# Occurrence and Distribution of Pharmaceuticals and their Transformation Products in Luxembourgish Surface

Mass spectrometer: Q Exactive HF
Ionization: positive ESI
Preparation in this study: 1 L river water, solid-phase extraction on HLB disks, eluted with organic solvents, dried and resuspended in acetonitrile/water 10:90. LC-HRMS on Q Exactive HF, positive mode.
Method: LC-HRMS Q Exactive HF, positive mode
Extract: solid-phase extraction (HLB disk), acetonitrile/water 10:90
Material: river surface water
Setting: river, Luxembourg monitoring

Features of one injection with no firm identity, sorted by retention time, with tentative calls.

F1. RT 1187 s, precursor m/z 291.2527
strong (>30%): 69.0700 [C5H9+] 81.0700 [C6H9+] 95.0857 [C7H11+] 109.1015 [C8H13+] 123.1169 [C9H15+] 125.0600 137.1324 [C10H17+] 153.0549 167.0706 209.1173 259.1678
medium (5-30%): 83.0856 [C6H11+] 93.0699 [C7H9+] 121.1013 [C9H13+] 123.0806 [C8H11O+] 133.1015 [C10H13+] 147.1169 [C11H15+] 155.0705
Ion C16H35O4+, likely [M+H]+ of C16H34O4; structure open. This scan alone may not settle the call.
Structure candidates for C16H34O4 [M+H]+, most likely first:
  2-[2-(2-decoxyethoxy)ethoxy]ethanol, CCCCCCCCCCOCCOCCOCCO, p=0.39
  something else, p=0.61

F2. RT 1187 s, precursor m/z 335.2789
strong (>30%): 89.0599 133.0863
medium (5-30%): 57.0702 [C4H9+] 62.9820 71.0857 [C5H11+] 81.0700 [C6H9+] 83.0857 [C6H11+] 85.1013 [C6H13+] 95.0858 [C7H11+] 97.1016 [C7H13+] 107.0705 [C4H11O3+] 109.1018 [C8H13+] 151.0970 [C6H15O4+] 195.1232 [C8H19O5+] 303.1934 317.1553 317.1915 317.2104
[M+H]+ of C18H38O5; a weak lead is 2-[2-[2-(2-decoxyethoxy)ethoxy]ethoxy]ethanol, CCCCCCCCCCOCCOCCOCCOCCO or something close to it. Class: Organooxygen compounds.
Structure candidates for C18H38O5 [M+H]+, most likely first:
  2-[2-[2-(2-decoxyethoxy)ethoxy]ethoxy]ethanol, CCCCCCCCCCOCCOCCOCCOCCO, p=0.65
  something else, p=0.35

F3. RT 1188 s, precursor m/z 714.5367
strong (>30%): 57.0338 [C3H5O+] 59.0494 [C3H7O+]
medium (5-30%): 81.0701 [C6H9+] 99.0806 [C6H11O+] 115.0755 [C6H11O2+] 117.0912 [C6H13O2+] 157.1226 [C9H17O2+]
weak (<5%): 89.0599 97.0651 101.0961
Tentative composition C36H76NO12+.
Structure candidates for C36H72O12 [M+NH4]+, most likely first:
  C=CCOCC(C)OCC(C)OCC(C)OCC(C)OCC(C)OCC(C)OCC(C)OCC(C)OCC(C)OCC(C)OCC(C)O (in silico), p=0.14
  something else, p=0.86

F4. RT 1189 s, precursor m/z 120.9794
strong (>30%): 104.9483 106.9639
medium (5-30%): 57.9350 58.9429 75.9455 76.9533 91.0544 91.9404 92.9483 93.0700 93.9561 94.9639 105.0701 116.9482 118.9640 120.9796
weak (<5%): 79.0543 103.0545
Likely inorganic or metal-containing ion.

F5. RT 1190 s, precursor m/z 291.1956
strong (>30%): 291.1953 [C18H27O3+ (precursor)]
medium (5-30%): 81.0700 [C6H9+] 95.0858 [C7H11+] 125.0599 [C7H9O2+] 137.1328 [C10H17+] 153.0549 [C8H9O3+] 155.0705 [C8H11O3+] 209.1176 [C12H17O3+ (C6H10 lost)]
weak (<5%): 55.0545 [C4H7+] 69.0700 [C5H9+] 83.0128 [C4H3O2+] 83.0856 [C6H11+] 109.1014 [C8H13+] 121.1014 [C9H13+] 123.0806 [C8H11O+] 123.1169 [C9H15+] 139.0392 [C7H7O3+] 167.0705 [C9H11O3+]
Ion C18H27O3+, likely [M+H]+ of C18H26O3; structure open.

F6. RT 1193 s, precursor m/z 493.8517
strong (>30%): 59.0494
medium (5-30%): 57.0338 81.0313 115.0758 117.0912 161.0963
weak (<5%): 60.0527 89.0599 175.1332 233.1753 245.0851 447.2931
Low-mass fragments fit 117.0912 C6H13O2+, 115.0758 C6H11O2+, 59.0494 C3H7O+, 57.0338 C3H5O+. No formula scored well. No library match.

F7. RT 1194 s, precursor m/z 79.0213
strong (>30%): 63.9979 79.0213 [C2H7OS+ (precursor)]
medium (5-30%): 61.0109 [C2H5S+ (H2O lost)] 62.0187
weak (<5%): 62.9901
Best structure, with high confidence: Dimethyl sulfoxide, C[S+](C)[O-] (C2H6OS, [M+H]+).
Structure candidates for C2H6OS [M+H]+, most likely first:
  Dimethyl sulfoxide, C[S+](C)[O-], p=0.90
  something else, p=0.10

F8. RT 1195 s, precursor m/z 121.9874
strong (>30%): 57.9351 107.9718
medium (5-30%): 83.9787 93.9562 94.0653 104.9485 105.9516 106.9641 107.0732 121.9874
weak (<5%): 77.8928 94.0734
Likely inorganic or metal-containing ion.

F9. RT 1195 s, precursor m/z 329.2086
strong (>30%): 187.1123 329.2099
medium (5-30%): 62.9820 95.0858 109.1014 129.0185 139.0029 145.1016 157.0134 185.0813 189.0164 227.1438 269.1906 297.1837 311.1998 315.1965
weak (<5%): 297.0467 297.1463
Mass differences fit CH4O to 297.1837. Low-mass fragments fit 145.1016 C11H13+, 109.1014 C8H13+, 95.0858 C7H11+. No formula scored well. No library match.

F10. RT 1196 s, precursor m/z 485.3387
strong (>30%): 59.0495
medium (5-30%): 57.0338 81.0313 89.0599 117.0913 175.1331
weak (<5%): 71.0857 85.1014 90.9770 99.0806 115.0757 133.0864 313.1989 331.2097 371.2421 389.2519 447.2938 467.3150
Low-mass fragments fit 117.0913 C6H13O2+, 89.0599 C4H9O2+, 59.0495 C3H7O+, 57.0338 C3H5O+. Ranked ion formulas (unconfirmed): C29H45N2O4+ 0.09. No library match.

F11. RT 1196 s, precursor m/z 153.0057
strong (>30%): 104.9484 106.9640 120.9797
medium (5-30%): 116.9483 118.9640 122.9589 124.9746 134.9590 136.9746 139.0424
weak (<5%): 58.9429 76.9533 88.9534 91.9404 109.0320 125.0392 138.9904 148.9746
Likely inorganic or metal-containing ion.

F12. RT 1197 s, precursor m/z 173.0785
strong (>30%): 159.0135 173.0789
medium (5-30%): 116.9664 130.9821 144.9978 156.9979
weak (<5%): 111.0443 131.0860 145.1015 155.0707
Tentative composition C6H14NaO4+. This ion alone may not settle the call. Some main peaks are unassigned, so the spectrum may be mixed.

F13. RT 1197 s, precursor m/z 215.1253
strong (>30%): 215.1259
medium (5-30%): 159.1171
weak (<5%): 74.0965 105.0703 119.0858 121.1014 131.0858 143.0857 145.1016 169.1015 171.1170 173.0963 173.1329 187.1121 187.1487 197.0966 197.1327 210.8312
Low-mass fragments fit 74.0965 C4H12N+. No formula scored well. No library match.

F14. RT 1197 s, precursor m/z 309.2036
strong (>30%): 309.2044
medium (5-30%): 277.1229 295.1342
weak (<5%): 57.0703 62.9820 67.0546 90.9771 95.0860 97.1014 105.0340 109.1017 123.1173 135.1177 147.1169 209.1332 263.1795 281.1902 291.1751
Low-mass fragments fit 123.1173 C9H15+, 109.1017 C8H13+, 97.1014 C7H13+, 95.0860 C7H11+, 67.0546 C5H7+, 57.0703 C4H9+. No formula scored well. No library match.

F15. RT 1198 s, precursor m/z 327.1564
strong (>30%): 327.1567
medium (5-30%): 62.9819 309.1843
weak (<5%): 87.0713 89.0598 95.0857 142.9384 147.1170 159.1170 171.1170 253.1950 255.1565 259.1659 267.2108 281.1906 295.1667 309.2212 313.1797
Ion C18H24NaO4+, likely [M+Na]+ of C18H24O4; structure open.

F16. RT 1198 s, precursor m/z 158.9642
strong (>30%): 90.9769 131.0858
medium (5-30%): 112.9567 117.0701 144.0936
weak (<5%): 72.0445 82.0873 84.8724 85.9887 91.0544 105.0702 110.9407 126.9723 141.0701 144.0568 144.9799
Likely inorganic or metal-containing ion.

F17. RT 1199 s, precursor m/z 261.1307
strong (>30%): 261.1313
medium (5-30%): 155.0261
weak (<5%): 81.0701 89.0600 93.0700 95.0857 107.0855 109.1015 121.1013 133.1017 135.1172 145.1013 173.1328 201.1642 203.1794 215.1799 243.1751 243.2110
Low-mass fragments fit 173.1328 C13H17+, 145.1013 C11H13+, 135.1172 C10H15+, 133.1017 C10H13+, 121.1013 C9H13+, 109.1015 C8H13+, 107.0855 C8H11+, 95.0857 C7H11+, 93.0700 C7H9+, 89.0600 C4H9O2+, 81.0701 C6H9+. Often a marker: 89.0600 (polyethylene glycol unit); isomers are possible. No formula scored well. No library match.

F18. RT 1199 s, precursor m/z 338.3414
strong (>30%): 57.0702 [C4H9+] 69.0701 [C5H9+] 71.0857 [C5H11+] 81.0700 [C6H9+] 83.0857 [C6H11+] 95.0858 [C7H11+] 97.1014 [C7H13+] 109.1015 [C8H13+] 111.1170 [C8H15+] 114.0916 [C6H12NO+] 121.1015 [C9H13+] 135.1171 [C10H15+] 149.1327 [C11H17+] 303.3043 [C22H39+ (H2O + NH3 lost)] 338.3417 [C22H44NO+ (precursor)]
medium (5-30%): 85.1014 [C6H13+] 111.0805 [C7H11O+] 321.3165 [C22H41O+ (NH3 lost)]
Ion C22H44NO+, likely [M+H]+ of C22H43NO; structure open.

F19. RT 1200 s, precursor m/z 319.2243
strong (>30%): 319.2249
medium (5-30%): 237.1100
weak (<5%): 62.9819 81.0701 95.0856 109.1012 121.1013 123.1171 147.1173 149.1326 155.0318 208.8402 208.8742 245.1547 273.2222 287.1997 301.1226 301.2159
Tentative composition C18H32NaO3+. This scan alone may not settle the call.

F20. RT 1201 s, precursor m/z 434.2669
strong (>30%): 89.0599 133.0861 267.1512
medium (5-30%): 57.0702 [C4H9+] 155.0261 [C8H8ClO+] 183.0576 [C10H12ClO+] 199.0525 [C10H12ClO2+] 305.1153 [C14H22ClO5+] 311.1774
weak (<5%): 87.0443 177.1125 217.0629 [C10H14ClO3+] 243.0792 417.2414
Ion C22H41ClNO5+, likely [M+NH4]+ of C22H37ClO5; structure open.
Structure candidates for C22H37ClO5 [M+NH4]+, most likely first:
  CC(C)(C)CC(C)(C)c1ccc(OCCOCCOCCOCCO)c(Cl)c1 (in silico), p=0.22
  something else, p=0.78

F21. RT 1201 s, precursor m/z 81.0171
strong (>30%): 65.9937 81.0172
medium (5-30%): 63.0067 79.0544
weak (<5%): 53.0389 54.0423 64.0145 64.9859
Mass differences fit H2O to 63.0067. No formula scored well. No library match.

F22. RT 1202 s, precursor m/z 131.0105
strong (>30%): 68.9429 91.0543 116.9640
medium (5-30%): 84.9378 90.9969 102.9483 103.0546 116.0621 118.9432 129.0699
Likely inorganic or metal-containing ion. This scan alone may not settle the call.

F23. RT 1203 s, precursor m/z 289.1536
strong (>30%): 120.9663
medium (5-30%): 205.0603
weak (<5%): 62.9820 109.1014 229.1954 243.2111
Tentative composition C12H27NaO4P+.

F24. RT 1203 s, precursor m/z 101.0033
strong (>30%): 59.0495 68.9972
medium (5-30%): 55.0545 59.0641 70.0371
Ion formula C2H6NaOS+; adduct and structure open. This ion alone may not settle the call.

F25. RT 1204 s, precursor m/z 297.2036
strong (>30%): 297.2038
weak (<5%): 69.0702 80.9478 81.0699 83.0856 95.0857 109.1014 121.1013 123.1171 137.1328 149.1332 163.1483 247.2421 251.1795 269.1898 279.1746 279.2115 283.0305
Low-mass fragments fit 95.0857 C7H11+, 83.0856 C6H11+, 81.0699 C6H9+, 69.0702 C5H9+. No formula scored well. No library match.
